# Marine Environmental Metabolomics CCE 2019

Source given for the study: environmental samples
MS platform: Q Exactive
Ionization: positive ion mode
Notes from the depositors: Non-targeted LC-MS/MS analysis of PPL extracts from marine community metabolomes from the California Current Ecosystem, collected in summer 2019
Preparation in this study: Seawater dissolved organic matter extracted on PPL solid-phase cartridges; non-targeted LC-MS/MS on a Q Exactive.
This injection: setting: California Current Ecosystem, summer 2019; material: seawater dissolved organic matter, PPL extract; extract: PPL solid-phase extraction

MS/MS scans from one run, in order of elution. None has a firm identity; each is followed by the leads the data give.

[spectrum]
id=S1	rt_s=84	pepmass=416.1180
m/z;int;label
99.0444;20;C5H7O2+
217.0859;20;C13H13O3+
227.1065;21;C15H15O2+
229.0865;23;C14H13O3+
243.1018;24;C15H15O3+
257.0811;21;C15H13O4+
271.0973;21;C16H15O4+
273.0756;20;C15H13O5+
273.1123;19;C16H17O4+
275.0911;22;C15H15O5+
289.0707;32;C15H13O6+
289.1071;39;C16H17O5+
299.0912;29;
307.0814;32;C15H15O7+
317.0659;40;C16H13O7+
317.1023;69;
327.0859;19;
335.0760;63;C16H15O8+
335.1133;63;
345.0967;41;
353.0873;47;C16H17O9+
353.1248;25;
363.0698;59;
363.1085;100;
381.0815;88;C17H17O10+
381.1194;85;
399.0922;36;C17H19O11+
399.1394;32;
Ion C17H22NO11+, likely [M+NH4]+ of C17H18O11; structure open.

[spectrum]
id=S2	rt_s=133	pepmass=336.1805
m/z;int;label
97.0287;3;C5H5O2+
99.0445;2;C5H7O2+
101.0601;5;C5H9O2+
111.0445;2;C6H7O2+
112.0760;2;
124.0759;2;
125.0599;2;C7H9O2+
140.0709;3;
166.1227;2;C10H16NO+
176.0919;18;C7H14NO4+
190.1073;3;C8H16NO4+
230.1179;2;C14H16NO2+
237.0762;2;C12H13O5+
255.0853;3;
265.1064;2;
276.1302;2;
283.0807;3;
290.1016;3;
290.1443;2;
291.1317;4;
301.0901;3;
301.1213;2;
318.0952;5;
318.1393;8;
318.1720;2;
319.0937;2;
319.1294;7;
336.1805;100;C18H26NO5+ (precursor)
Ion formula probably C18H26NO5+. This spectrum alone may not be enough to confirm it.

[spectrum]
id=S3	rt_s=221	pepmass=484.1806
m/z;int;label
95.0498;20;C6H7O+
97.0656;17;C6H9O+
107.0860;17;C8H11+
239.1070;20;C16H15O2+
253.1230;19;C17H17O2+
255.1022;20;C16H15O3+
295.1329;19;C19H19O3+
297.1122;26;
311.1281;18;C19H19O4+
313.1445;19;C19H21O4+
323.1275;21;C20H19O4+
325.1075;21;C19H17O5+
339.1233;25;C20H19O5+
341.1390;20;C20H21O5+
357.0963;18;
357.1337;37;C20H21O6+
367.1164;24;
367.1547;20;
375.1443;19;C20H23O7+
385.1277;54;
385.1717;23;
389.1249;32;C20H21O8+
403.1387;66;C21H23O8+
413.1173;34;
421.1519;31;
431.1320;80;
449.1460;100;C22H25O10+
467.1594;41;
Ion C22H30NO11+, likely [M+NH4]+ of C22H26O11; structure open.

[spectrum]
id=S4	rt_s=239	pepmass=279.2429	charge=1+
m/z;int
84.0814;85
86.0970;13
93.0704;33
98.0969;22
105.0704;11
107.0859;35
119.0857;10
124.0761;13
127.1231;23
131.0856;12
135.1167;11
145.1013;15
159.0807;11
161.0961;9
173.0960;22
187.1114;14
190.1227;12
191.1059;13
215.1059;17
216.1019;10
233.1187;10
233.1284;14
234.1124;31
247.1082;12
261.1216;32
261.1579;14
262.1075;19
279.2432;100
Fragments with one fitting formula: 135.1167 C10H15+, 127.1231 C7H15N2+, 124.0761 C7H10NO+, 119.0857 C9H11+, 107.0859 C8H11+, 105.0704 C8H9+, 98.0969 C6H12N+, 93.0704 C7H9+, 86.0970 C5H12N+, 84.0814 C5H10N+. Possible markers: 86.0970 (leucine or isoleucine immonium), 84.0814 (lysine or pipecolate immonium). Tentative formulas, best first: C17H31N2O+, score 0.38.

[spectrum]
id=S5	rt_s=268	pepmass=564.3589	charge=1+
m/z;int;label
81.0704;5;C6H9+
83.0498;5;C5H7O+
87.0447;11;C4H7O2+
89.0603;100;C4H9O2+
95.0499;7;C6H7O+
97.0653;8;C6H9O+
109.0653;7;C7H9O+
121.0651;5;C8H9O+
125.0598;8;C7H9O2+
133.0861;63;C6H13O3+
135.0442;5;C8H7O2+
137.0593;5;C8H9O2+
141.0546;5;C7H9O3+
149.0605;6;C9H9O2+
161.0964;5;C11H13O+
165.0551;6;C9H9O3+
165.0916;6;C10H13O2+
167.0705;9;C9H11O3+
169.0859;5;C9H13O3+
173.0962;5;C12H13O+
175.0752;5;C11H11O2+
177.1123;11;C8H17O4+
179.0702;5;C10H11O3+
215.1075;5;C14H15O2+
511.1905;5;
529.1668;6;
547.1867;6;
547.3318;7;
[M+NH4]+ of C24H50O13, probably dodecaethylene glycol, OCCOCCOCCOCCOCCOCCOCCOCCOCCOCCOCCOCCO.
Chance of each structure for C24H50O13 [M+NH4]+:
  dodecaethylene glycol, OCCOCCOCCOCCOCCOCCOCCOCCOCCOCCOCCOCCO, p=0.75
  none of these, p=0.25

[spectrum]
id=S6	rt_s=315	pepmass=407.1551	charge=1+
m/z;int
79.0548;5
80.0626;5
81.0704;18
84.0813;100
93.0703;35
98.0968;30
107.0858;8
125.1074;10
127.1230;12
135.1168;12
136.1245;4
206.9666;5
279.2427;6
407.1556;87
Fragments with one fitting formula: 135.1168 C10H15+, 127.1230 C7H15N2+, 125.1074 C7H13N2+, 107.0858 C8H11+, 98.0968 C6H12N+, 93.0703 C7H9+, 84.0813 C5H10N+, 81.0704 C6H9+. Possible markers: 84.0813 (lysine or pipecolate immonium). Tentative formulas, best first: C21H28ClN2O2S+, score 0.08.

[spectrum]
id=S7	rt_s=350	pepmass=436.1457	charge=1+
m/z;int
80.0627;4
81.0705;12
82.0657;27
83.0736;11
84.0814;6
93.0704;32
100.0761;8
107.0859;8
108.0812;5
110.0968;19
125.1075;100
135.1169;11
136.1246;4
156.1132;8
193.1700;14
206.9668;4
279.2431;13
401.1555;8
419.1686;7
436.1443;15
Fragments with one fitting formula: 156.1132 C7H14N3O+, 135.1169 C10H15+, 125.1075 C7H13N2+, 110.0968 C7H12N+, 108.0812 C7H10N+, 107.0859 C8H11+, 100.0761 C5H10NO+, 93.0704 C7H9+, 84.0814 C5H10N+, 82.0657 C5H8N+, 81.0705 C6H9+. Tentative formulas, best first: C18H22N5O8+, score 0.22.

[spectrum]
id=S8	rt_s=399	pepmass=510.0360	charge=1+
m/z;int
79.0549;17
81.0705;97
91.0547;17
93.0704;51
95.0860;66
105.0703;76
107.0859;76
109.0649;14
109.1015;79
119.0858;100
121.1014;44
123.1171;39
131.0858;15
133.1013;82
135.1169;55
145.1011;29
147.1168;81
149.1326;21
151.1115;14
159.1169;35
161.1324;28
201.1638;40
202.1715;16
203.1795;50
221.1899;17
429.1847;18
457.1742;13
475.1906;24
Fragments with one fitting formula: 161.1324 C12H17+, 159.1169 C12H15+, 149.1326 C11H17+, 147.1168 C11H15+, 145.1011 C11H13+, 135.1169 C10H15+, 133.1013 C10H13+, 131.0858 C10H11+, 123.1171 C9H15+, 121.1014 C9H13+, 119.0858 C9H11+, 109.1015 C8H13+, 109.0649 C7H9O+, 107.0859 C8H11+, 105.0703 C8H9+, 95.0860 C7H11+, 93.0704 C7H9+, 91.0547 C7H7+, 81.0705 C6H9+, 79.0549 C6H7+. Possible markers: 91.0547 (benzyl or tropylium).
